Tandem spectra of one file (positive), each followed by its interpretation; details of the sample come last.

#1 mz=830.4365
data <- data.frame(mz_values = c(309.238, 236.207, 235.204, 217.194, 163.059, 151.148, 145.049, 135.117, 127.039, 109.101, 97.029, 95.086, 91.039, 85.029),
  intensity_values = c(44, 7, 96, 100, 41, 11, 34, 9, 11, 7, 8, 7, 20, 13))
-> Fragments with one fitting formula: 135.117 C10H15+, 109.101 C8H13+, 97.029 C5H5O2+, 95.086 C7H11+, 91.039 C3H7O3+, 85.029 C4H5O2+. It comes off at 812 s.

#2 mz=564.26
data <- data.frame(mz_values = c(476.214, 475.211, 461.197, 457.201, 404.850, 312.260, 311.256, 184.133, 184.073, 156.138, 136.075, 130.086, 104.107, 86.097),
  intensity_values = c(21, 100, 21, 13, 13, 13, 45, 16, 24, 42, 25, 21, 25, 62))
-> Fragments with one fitting formula: 104.107 C5H14NO+, 86.097 C5H12N+. Commonly read as 104.107 (choline), though other structures fit. It comes off at 796 s.

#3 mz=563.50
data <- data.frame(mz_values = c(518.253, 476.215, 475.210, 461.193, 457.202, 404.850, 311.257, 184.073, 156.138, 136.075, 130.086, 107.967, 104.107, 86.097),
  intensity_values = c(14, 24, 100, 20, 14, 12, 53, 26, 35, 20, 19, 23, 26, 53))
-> Fragments with one fitting formula: 104.107 C5H14NO+, 86.097 C5H12N+. Commonly read as 104.107 (choline), though other structures fit. It comes off at 797 s.

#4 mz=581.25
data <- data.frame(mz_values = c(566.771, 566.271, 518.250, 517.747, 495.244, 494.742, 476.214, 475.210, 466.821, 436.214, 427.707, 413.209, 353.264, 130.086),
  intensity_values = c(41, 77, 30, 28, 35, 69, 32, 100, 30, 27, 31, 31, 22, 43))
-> No annotation. It comes off at 797 s.

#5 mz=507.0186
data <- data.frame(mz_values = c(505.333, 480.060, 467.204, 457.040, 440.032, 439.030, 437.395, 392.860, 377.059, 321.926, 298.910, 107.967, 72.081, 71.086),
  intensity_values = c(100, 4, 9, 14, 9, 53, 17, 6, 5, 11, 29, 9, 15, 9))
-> Fragments with one fitting formula: 72.081 C4H10N+, 71.086 C5H11+. It comes off at 810 s.

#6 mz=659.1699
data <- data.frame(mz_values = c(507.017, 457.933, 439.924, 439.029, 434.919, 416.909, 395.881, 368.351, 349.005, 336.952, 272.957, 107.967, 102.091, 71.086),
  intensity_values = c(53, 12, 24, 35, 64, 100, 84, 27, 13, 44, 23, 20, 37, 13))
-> Fragments with one fitting formula: 71.086 C5H11+. It comes off at 808 s.

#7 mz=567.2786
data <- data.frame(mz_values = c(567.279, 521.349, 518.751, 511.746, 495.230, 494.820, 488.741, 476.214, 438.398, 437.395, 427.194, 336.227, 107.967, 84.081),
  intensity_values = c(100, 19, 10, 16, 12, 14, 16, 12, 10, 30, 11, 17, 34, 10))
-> Fragments with one fitting formula: 84.081 C5H10N+. Commonly read as 84.081 (lysine or pipecolate immonium), though other structures fit. It comes off at 800 s.

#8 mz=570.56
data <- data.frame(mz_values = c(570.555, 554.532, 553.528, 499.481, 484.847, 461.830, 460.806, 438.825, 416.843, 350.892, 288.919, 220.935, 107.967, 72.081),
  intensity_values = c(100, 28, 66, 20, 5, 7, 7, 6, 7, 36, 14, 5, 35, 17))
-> Likely inorganic or metal-containing ion. It comes off at 811 s.

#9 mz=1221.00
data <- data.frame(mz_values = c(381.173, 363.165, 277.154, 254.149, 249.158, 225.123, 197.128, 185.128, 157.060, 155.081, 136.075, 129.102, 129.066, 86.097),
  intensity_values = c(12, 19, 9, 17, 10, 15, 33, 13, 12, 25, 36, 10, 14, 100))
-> Fragments with one fitting formula: 129.066 C5H9N2O2+, 86.097 C5H12N+. Commonly read as 86.097 (leucine or isoleucine immonium), though other structures fit. It comes off at 798 s.

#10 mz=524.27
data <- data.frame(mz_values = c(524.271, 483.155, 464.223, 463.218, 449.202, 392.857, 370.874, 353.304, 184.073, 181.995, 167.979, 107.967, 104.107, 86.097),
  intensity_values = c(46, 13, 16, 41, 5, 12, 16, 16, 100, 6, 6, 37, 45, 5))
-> Fragments with one fitting formula: 104.107 C5H14NO+, 86.097 C5H12N+. Commonly read as 104.107 (choline), though other structures fit. It comes off at 796 s.

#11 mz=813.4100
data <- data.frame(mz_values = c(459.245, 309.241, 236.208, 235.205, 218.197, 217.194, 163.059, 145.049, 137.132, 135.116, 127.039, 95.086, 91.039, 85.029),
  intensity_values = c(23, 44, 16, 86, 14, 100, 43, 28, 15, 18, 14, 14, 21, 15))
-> Fragments with one fitting formula: 137.132 C10H17+, 95.086 C7H11+, 91.039 C3H7O3+, 85.029 C4H5O2+. It comes off at 811 s.

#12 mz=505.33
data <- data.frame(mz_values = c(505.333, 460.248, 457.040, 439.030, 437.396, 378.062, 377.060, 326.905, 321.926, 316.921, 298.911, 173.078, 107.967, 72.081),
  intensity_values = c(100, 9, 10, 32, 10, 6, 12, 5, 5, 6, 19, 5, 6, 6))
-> Fragments with one fitting formula: 72.081 C4H10N+. It comes off at 806 s.

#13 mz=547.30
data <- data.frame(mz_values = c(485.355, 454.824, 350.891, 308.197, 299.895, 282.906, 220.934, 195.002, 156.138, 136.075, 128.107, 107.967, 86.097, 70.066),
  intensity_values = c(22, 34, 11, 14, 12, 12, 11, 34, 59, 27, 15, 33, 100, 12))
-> Fragments with one fitting formula: 86.097 C5H12N+, 70.066 C4H8N+. Commonly read as 86.097 (leucine or isoleucine immonium), though other structures fit. It comes off at 794 s.

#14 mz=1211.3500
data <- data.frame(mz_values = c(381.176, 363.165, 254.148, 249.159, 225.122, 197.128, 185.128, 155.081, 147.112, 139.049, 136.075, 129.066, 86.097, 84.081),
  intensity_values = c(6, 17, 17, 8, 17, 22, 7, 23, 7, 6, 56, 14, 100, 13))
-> Fragments with one fitting formula: 129.066 C5H9N2O2+, 86.097 C5H12N+, 84.081 C5H10N+. Commonly read as 86.097 (leucine or isoleucine immonium), though other structures fit. It comes off at 803 s.

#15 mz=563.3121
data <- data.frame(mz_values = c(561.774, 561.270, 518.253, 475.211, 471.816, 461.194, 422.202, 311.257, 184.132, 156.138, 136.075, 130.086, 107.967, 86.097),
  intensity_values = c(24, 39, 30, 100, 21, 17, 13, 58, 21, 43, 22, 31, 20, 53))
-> Fragments with one fitting formula: 86.097 C5H12N+. It comes off at 794 s.

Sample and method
Organism: Nostoc punctiforme
MS platform: Q Exactive
Preparation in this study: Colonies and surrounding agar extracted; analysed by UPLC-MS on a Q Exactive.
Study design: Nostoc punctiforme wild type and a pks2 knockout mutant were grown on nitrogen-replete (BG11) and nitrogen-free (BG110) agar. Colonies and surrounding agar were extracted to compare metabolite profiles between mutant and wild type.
Extract: colony and surrounding agar
Strain: ATCC 29133 (PCC 73102)
Genotype: wild type
Project: Nostoc punctiforme ATCC 29133
